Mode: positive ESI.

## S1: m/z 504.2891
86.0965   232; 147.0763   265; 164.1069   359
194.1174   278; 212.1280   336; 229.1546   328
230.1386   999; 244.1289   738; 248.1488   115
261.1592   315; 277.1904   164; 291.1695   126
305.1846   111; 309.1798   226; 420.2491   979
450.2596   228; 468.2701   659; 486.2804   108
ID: Precursor loses H2O to 486.2804, 2 H2O to 468.2701, 3 H2O to 450.2596. Best ion formula, uncertain: C23H42N3O9+. (p = 0.56). RT = 131 s

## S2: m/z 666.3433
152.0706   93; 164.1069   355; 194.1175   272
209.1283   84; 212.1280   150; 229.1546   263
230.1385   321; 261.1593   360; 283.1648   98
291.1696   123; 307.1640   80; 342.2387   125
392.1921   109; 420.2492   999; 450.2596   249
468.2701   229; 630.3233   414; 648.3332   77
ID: Precursor loses 2 H2O to 630.3233, C12H20O10 to 342.2387. Best ion formula, uncertain: C28H49N7NaO10+. Another ion of the same compound would help confirm this. (p = 0.69). RT = 131 s

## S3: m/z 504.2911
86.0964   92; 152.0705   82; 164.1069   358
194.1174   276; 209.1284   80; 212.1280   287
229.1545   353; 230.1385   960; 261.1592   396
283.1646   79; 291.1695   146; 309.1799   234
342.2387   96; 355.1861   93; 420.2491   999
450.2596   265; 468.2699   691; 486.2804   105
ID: Precursor loses H2O to 486.2804, 2 H2O to 468.2699, 3 H2O to 450.2596. Best ion formula, uncertain: C23H42N3O9+. (p = 0.56). RT = 132 s

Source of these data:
Organism or sample type: Zea mays, Bacillus subtilis
Acquired on: Q-Exactive
Preparation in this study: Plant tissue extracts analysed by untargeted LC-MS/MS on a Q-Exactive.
Sample: material: seed; time: time point T2
Data set: Corn Time Laps II
Repository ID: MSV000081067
